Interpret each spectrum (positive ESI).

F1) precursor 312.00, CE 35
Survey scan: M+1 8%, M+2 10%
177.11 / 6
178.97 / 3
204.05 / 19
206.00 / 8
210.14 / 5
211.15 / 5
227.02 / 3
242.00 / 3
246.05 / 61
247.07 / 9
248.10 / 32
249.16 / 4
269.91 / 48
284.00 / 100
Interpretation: Likely inorganic or metal-containing ion. A better scan would help confirm this. Confidence 0.78. tR 36 s.

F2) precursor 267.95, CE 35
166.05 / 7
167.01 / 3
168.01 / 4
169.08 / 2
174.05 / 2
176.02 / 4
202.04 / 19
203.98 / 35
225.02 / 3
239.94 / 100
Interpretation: Likely inorganic or metal-containing ion. A better scan would help confirm this. Confidence 0.77. tR 37 s.

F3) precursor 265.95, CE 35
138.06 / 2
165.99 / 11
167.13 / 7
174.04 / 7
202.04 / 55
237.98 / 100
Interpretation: Likely inorganic or metal-containing ion. A better scan would help confirm this. Confidence 0.78. tR 37 s.

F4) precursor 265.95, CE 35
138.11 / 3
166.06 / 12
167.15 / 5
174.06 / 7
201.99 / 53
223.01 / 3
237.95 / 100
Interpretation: Likely inorganic or metal-containing ion. A better scan would help confirm this. Confidence 0.76. tR 39 s.

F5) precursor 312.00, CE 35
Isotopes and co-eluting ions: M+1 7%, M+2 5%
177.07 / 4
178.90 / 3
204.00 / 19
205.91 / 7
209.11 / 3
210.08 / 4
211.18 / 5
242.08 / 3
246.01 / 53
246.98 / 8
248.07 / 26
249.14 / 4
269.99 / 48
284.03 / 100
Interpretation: Likely inorganic or metal-containing ion. A better scan would help confirm this. Confidence 0.78. tR 40 s.

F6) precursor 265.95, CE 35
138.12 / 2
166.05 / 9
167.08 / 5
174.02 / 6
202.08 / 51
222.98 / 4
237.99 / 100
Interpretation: Likely inorganic or metal-containing ion. A better scan would help confirm this. Confidence 0.78. tR 40 s.

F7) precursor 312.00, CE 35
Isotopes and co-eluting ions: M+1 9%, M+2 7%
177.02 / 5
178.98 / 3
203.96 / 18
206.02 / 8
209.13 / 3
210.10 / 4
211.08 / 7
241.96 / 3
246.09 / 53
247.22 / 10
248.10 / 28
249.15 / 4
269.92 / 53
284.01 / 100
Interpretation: Likely inorganic or metal-containing ion. A better scan would help confirm this. Confidence 0.78. tR 42 s.

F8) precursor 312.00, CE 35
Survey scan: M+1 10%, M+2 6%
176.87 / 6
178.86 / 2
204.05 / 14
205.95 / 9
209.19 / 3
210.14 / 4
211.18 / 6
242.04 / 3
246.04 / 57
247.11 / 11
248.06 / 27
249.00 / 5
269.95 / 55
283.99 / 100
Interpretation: Likely inorganic or metal-containing ion. A better scan would help confirm this. Confidence 0.78. tR 43 s.

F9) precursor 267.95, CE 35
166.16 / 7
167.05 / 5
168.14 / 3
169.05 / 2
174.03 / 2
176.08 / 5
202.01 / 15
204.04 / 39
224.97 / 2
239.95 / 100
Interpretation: Likely inorganic or metal-containing ion. A better scan would help confirm this. Confidence 0.78. tR 43 s.

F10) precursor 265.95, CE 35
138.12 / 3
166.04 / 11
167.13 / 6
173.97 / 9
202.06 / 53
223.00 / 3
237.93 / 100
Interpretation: Likely inorganic or metal-containing ion. A better scan would help confirm this. Confidence 0.78. tR 44 s.

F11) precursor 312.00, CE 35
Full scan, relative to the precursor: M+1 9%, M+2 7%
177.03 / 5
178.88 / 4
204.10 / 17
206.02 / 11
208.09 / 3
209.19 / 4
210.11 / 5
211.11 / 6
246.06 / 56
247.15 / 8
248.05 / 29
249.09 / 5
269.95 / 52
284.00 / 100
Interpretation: Likely inorganic or metal-containing ion. A better scan would help confirm this. Confidence 0.78. tR 46 s.

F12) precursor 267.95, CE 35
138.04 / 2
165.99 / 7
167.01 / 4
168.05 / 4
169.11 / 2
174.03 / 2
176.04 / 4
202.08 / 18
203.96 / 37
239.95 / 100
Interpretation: Likely inorganic or metal-containing ion. A better scan would help confirm this. Confidence 0.78. tR 47 s.

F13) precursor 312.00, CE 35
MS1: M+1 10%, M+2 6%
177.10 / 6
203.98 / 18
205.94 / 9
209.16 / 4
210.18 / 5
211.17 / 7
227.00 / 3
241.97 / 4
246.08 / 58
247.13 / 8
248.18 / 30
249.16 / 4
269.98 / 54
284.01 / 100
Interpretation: Likely inorganic or metal-containing ion. A better scan would help confirm this. Confidence 0.78. tR 48 s.

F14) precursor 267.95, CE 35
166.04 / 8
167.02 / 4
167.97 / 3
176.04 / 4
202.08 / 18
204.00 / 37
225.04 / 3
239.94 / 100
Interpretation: Likely inorganic or metal-containing ion. A better scan would help confirm this. Confidence 0.78. tR 48 s.

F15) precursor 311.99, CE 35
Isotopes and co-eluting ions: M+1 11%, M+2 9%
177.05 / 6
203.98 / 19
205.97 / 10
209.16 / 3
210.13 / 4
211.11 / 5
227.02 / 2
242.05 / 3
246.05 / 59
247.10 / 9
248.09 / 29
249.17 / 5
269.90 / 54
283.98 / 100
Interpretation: Likely inorganic or metal-containing ion. A better scan would help confirm this. Confidence 0.78. tR 49 s.

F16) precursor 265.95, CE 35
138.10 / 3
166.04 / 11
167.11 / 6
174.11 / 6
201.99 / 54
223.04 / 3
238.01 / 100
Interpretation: Likely inorganic or metal-containing ion. A better scan would help confirm this. Confidence 0.78. tR 50 s.

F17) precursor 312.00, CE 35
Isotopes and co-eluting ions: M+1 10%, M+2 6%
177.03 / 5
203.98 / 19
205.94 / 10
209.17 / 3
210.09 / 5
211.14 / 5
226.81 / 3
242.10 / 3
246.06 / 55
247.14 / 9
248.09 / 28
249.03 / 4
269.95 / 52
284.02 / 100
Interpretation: Likely inorganic or metal-containing ion. A better scan would help confirm this. Confidence 0.78. tR 51 s.

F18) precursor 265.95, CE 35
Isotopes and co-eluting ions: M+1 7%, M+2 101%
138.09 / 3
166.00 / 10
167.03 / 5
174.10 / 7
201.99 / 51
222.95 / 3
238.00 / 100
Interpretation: Likely inorganic or metal-containing ion. A better scan would help confirm this. Confidence 0.78. tR 51 s.

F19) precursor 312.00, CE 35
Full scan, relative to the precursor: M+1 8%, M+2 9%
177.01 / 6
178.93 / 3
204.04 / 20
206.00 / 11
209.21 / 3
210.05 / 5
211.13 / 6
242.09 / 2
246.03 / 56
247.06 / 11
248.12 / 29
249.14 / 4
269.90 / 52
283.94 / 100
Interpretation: Likely inorganic or metal-containing ion. Confidence 0.80. tR 53 s.

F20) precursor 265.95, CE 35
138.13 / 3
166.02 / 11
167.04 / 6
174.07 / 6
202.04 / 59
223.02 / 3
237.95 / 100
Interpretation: Likely inorganic or metal-containing ion. A better scan would help confirm this. Confidence 0.78. tR 53 s.

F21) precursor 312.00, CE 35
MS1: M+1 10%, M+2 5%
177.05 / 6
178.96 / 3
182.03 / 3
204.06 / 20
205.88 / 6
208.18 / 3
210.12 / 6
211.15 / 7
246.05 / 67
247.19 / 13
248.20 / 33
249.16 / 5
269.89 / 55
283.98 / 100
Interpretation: Likely inorganic or metal-containing ion. A better scan would help confirm this. Confidence 0.78. tR 54 s.

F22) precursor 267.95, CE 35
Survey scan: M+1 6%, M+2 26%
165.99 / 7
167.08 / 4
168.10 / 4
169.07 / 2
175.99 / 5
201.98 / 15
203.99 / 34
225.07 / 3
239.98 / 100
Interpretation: Likely inorganic or metal-containing ion. A better scan would help confirm this. Confidence 0.78. tR 54 s.

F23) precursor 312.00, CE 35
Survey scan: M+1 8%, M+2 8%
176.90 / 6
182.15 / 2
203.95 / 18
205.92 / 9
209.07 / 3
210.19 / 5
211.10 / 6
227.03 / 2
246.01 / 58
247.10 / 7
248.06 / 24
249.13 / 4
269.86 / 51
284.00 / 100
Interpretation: Likely inorganic or metal-containing ion. A better scan would help confirm this. Confidence 0.78. tR 56 s.

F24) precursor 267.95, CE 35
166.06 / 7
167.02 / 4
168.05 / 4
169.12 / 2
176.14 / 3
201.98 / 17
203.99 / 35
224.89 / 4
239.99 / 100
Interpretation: Likely inorganic or metal-containing ion. A better scan would help confirm this. Confidence 0.78. tR 56 s.

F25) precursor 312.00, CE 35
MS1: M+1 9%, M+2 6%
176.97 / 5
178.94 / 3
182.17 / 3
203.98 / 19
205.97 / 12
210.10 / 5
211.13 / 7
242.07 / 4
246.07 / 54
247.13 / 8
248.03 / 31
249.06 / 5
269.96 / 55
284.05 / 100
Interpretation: Likely inorganic or metal-containing ion. A better scan would help confirm this. Confidence 0.78. tR 57 s.

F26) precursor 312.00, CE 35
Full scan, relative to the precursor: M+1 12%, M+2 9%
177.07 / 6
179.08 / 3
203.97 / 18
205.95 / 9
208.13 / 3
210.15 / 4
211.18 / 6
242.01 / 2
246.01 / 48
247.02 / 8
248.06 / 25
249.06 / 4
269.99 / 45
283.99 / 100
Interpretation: Likely inorganic or metal-containing ion. A better scan would help confirm this. Confidence 0.78. tR 59 s.

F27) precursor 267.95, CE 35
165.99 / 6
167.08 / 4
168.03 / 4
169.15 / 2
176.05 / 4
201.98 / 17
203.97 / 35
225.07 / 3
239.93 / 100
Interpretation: Likely inorganic or metal-containing ion. A better scan would help confirm this. Confidence 0.78. tR 59 s.

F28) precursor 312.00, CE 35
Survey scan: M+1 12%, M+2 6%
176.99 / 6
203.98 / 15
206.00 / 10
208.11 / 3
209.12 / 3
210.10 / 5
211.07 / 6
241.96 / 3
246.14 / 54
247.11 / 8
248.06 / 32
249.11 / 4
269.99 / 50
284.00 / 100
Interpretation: Likely inorganic or metal-containing ion. A better scan would help confirm this. Confidence 0.78. tR 61 s.

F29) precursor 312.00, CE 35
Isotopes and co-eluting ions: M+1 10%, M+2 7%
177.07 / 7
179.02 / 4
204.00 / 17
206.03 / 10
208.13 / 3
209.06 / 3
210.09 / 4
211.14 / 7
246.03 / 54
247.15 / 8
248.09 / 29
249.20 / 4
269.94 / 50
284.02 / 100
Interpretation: Likely inorganic or metal-containing ion. A better scan would help confirm this. Confidence 0.78. tR 62 s.

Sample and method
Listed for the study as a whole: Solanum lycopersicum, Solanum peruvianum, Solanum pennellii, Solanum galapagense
MS platform: LTQ-FT (Thermo Fisher Scientific)
Sample: organism: Solanum peruvianum; tissue: fruit; cultivar: LA3858
Title: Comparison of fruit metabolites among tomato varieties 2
